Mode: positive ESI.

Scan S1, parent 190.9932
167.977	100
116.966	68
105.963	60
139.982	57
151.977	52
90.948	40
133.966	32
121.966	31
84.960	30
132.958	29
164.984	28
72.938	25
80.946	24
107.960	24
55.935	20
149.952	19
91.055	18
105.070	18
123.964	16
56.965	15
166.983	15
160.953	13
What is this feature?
Likely inorganic or metal-containing ion. (p = 0.65). Retention time: 6.9 min.

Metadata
Acquired on: Q Exactive Plus
Study design: Mice infected with Trypanosoma cruzi were treated with carnitine, benznidazole or vehicle, and compared with uninfected mice. Liver and oesophagus metabolomes were profiled at day 17 after infection to test how carnitine supplementation alters infection-induced metabolic changes.
Method: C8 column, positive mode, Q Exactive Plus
Run type: pooled QC
Dataset: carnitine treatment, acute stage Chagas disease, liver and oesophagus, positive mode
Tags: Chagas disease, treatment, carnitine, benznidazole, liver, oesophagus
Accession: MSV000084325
